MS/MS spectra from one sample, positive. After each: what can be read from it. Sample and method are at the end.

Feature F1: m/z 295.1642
strong (>30%): 86.096 [C5H12N+] 120.081 [C8H10N+]
medium (5-30%): 72.081 [C4H10N+] 84.044 [C4H6NO+] 84.081 [C5H10N+] 129.102 [C6H13N2O+] 136.076 [C8H10NO+] 164.093 [C6H14NO4+] 166.086 [C9H12NO2+] 231.113 [C13H15N2O2+ (loss of C2H8O2)]
Annotation: Likely H-Leu-Tyr-OH, CC(C)CC(N)C(=O)NC(Cc1ccc(O)cc1)C(=O)O or a close isomer (C15H22N2O4, [M+H]+). (p = 0.85). Retention time: 1.1 min.
Candidates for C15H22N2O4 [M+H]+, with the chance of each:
- 0.27 Ile-Tyr, CCC(C)C(N)C(=O)NC(Cc1ccc(O)cc1)C(=O)O
- 0.11 H-Leu-Tyr-OH, CC(C)CC(N)C(=O)NC(Cc1ccc(O)cc1)C(=O)O
- 0.62 none of these

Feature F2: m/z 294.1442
strong (>30%): 86.096 [C5H12N+] 120.081 [C8H10N+]
medium (5-30%): 72.081 [C4H10N+] 83.060 [C4H7N2+] 84.044 [C4H6NO+] 84.081 [C5H10N+] 166.086 [C9H12NO2+] 231.113 [C13H15N2O2+ (loss of CH5NO2)] 276.133 [C14H18N3O3+ (loss of H2O)] 277.115
Annotation: [M+H]+ of C14H19N3O4; a weak lead is Gln-Phe, NC(=O)CCC(N)C(=O)NC(Cc1ccccc1)C(=O)O or something close to it. Class: Carboxylic acids and derivatives. (p = 0.52). Retention time: 1.0 min.
Candidates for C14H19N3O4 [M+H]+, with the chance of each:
- 0.42 Gln-Phe, NC(=O)CCC(N)C(=O)NC(Cc1ccccc1)C(=O)O
- 0.03 Phe-Gln, NC(=O)CCC(NC(=O)C(N)Cc1ccccc1)C(=O)O
- 0.55 none of these

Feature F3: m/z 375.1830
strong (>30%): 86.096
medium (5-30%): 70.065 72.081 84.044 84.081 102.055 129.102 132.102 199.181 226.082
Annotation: Low-mass fragments fit 102.055 C4H8NO2+, 86.096 C5H12N+, 84.081 C5H10N+, 84.044 C4H6NO+, 72.081 C4H10N+, 70.065 C4H8N+. Possible markers: 86.096 (leucine or isoleucine immonium), 84.081 (lysine or pipecolate immonium), 84.044 (glutamate or glutamine fragment). Retention time: 1.0 min.

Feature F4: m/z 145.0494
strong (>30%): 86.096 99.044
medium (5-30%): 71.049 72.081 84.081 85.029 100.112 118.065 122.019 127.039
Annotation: Losses from the precursor: CH2O2 to 99.044, C2H2O3 to 71.049. Low-mass fragments fit 85.029 C4H5O2+. Retention time: 1.0 min.

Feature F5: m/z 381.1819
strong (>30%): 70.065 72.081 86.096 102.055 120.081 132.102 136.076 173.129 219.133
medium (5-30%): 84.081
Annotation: Low-mass fragments fit 120.081 C8H10N+, 102.055 C4H8NO2+, 86.096 C5H12N+, 84.081 C5H10N+, 72.081 C4H10N+, 70.065 C4H8N+. Possible markers: 120.081 (phenylalanine immonium), 86.096 (leucine or isoleucine immonium), 84.081 (lysine or pipecolate immonium). Candidate ion formulas, none certain: C22H25N2O4+ 0.16. Retention time: 0.9 min.

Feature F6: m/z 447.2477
strong (>30%): 72.081 [C4H10N+] 86.096 [C5H12N+] 185.165 [C10H21N2O+] 235.092 [C8H15N2O6+]
medium (5-30%): 70.065 [C4H8N+] 84.081 [C5H10N+] 148.061 [C5H10NO4+] 201.124 [C9H17N2O3+] 213.160 [C11H21N2O2+] 217.082 [C8H13N2O5+]
Annotation: Ion formula probably C19H35N4O8+. A better scan would help confirm this. (p = 0.56). Retention time: 1.0 min.

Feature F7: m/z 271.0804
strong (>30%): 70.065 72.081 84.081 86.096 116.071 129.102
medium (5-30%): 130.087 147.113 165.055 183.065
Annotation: Low-mass fragments fit 116.071 C5H10NO2+, 84.081 C5H10N+, 70.065 C4H8N+. Possible markers: 84.081 (lysine or pipecolate immonium), 70.065 (proline immonium). Candidate ion formulas, none certain: C6H16N4O6P+ 0.19. Retention time: 1.1 min.

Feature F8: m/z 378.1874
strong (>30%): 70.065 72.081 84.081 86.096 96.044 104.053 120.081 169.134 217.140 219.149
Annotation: Low-mass fragments fit 120.081 C8H10N+, 86.096 C5H12N+, 84.081 C5H10N+, 72.081 C4H10N+, 70.065 C4H8N+. Possible markers: 120.081 (phenylalanine immonium), 86.096 (leucine or isoleucine immonium), 84.081 (lysine or pipecolate immonium). Candidate ion formulas, none certain: C15H28N3O8+ 0.13. Retention time: 0.9 min.

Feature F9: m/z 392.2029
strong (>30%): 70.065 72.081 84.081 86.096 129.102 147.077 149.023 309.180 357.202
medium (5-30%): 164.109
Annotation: Low-mass fragments fit 86.096 C5H12N+, 84.081 C5H10N+, 72.081 C4H10N+, 70.065 C4H8N+. Possible markers: 86.096 (leucine or isoleucine immonium), 84.081 (lysine or pipecolate immonium), 70.065 (proline immonium). Retention time: 0.9 min.

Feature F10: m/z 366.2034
strong (>30%): 72.081 [C4H10N+] 86.060 [C4H8NO+] 86.096 [C5H12N+] 120.081 [C8H10N+] 128.107 [C7H14NO+] 136.076 [C8H10NO+] 245.149 [C11H21N2O4+]
medium (5-30%): 84.081 [C5H10N+] 110.071 [C5H8N3+] 203.139 [C9H19N2O3+]
Annotation: Ion formula probably C18H28N3O5+. (p = 0.57). Retention time: 1.1 min.
Candidates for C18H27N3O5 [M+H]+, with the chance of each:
- 0.30 Leu-Ser-Phe, CC(C)CC(N)C(=O)NC(CO)C(=O)NC(Cc1ccccc1)C(=O)O
- 0.03 Leu-Tyr-Ala, CC(C)CC(N)C(=O)NC(Cc1ccc(O)cc1)C(=O)NC(C)C(=O)O
- 0.03 Leu-Phe-Ser, CC(C)CC(N)C(=O)NC(Cc1ccccc1)C(=O)NC(CO)C(=O)O
- 0.64 none of these

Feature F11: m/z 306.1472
strong (>30%): 70.065 [C4H8N+] 72.081 [C4H10N+] 84.081 [C5H10N+] 86.096 [C5H12N+] 120.081 [C8H10N+] 129.102 [C6H13N2O+] 150.058 [C5H12NO2S+] 191.118 [C11H15N2O+]
medium (5-30%): 110.071 [C5H8N3+] 113.071 [C5H9N2O+]
Annotation: C12H24N3O4S+; most likely C12H23N3O4S as [M+H]+. No structure assigned. A better scan would help confirm this. (p = 0.81). Retention time: 1.1 min.
Candidates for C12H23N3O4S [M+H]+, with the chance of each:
- 0.45 Gly-Met-Val, CSCCC(NC(=O)CN)C(=O)NC(C(=O)O)C(C)C
- 0.55 none of these

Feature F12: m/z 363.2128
strong (>30%): 86.096 [C5H12N+] 128.107 [C7H14NO+] 164.107 [C10H14NO+] 245.149 [C11H21N2O4+] 309.180 [C16H25N2O4+ (loss of 3 H2O)]
medium (5-30%): 72.081 [C4H10N+] 86.060 [C4H8NO+] 132.102 [C6H14NO2+] 200.128 [C10H18NO3+] 310.183
Annotation: C16H31N2O7+; most likely C16H30N2O7 as [M+H]+. No structure assigned. (p = 0.84). Retention time: 1.1 min.

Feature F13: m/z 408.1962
strong (>30%): 70.065 [C4H8N+] 72.081 [C4H10N+] 86.096 [C5H12N+] 120.081 [C8H10N+] 136.076 [C8H10NO+] 166.086 [C9H12NO2+] 183.113 [C9H15N2O2+] 212.092 [C10H14NO4+] 229.118 [C10H17N2O4+] 288.155 [C12H22N3O5+]
Annotation: Ion formula probably C16H30N3O9+. (p = 0.52). Retention time: 1.1 min.

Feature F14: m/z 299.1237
strong (>30%): 70.065 [C4H8N+] 86.096 [C5H12N+] 116.071 [C5H10NO2+] 141.102 [C7H13N2O+] 222.076 [C11H12NO4+ (loss of C2H7NO2)] 229.154 264.086 [C13H14NO5+ (loss of H2O + NH3)]
medium (5-30%): 72.081 [C4H10N+] 169.097 [C8H13N2O2+] 194.081 [C10H12NO3+]
Annotation: Ion formula probably C13H19N2O6+. (p = 0.74). Retention time: 1.1 min.
Candidates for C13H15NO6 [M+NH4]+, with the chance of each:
- 0.16 O=C(O)CCc1cc(O)c2n(c1=O)C(C(=O)O)CCC2
- 0.84 none of these

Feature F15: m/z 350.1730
strong (>30%): 70.065 [C4H8N+] 72.081 [C4H10N+] 86.096 [C5H12N+] 120.081 [C8H10N+] 136.076 [C8H10NO+]
medium (5-30%): 84.081 [C5H10N+] 132.102 [C6H14NO2+] 141.102 [C7H13N2O+] 143.118 [C7H15N2O+] 173.129 [C8H17N2O2+]
Annotation: C17H24N3O5+; most likely C17H23N3O5 as [M+H]+. No structure assigned. A better scan would help confirm this. (p = 0.76). Retention time: 1.0 min.
Candidates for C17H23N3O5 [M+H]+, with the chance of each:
- 0.08 Ala-Tyr-Pro, CC(N)C(=O)NC(Cc1ccc(O)cc1)C(=O)N1CCCC1C(=O)O
- 0.06 Tyr-Ala-Pro, CC(NC(=O)C(N)Cc1ccc(O)cc1)C(=O)N1CCCC1C(=O)O
- 0.86 none of these

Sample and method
Organism: Mus musculus
Acquired on: Q-Exactive
Study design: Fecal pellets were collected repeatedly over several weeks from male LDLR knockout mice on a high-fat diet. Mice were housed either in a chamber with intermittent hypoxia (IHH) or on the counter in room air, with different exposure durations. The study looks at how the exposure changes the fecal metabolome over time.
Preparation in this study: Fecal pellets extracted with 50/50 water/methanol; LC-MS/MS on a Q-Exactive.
Sample: material: feces; treatment: room air control; genotype: LDLR knockout; extract: 50/50 water/methanol; latitude and longitude as deposited: 32.84 N, 117.26 W; cage: 7; time: collection 1; dose: 6 weeks; medium: high-fat diet; setting: On counter
Data set: Mouse Fecal Metabolites
MassIVE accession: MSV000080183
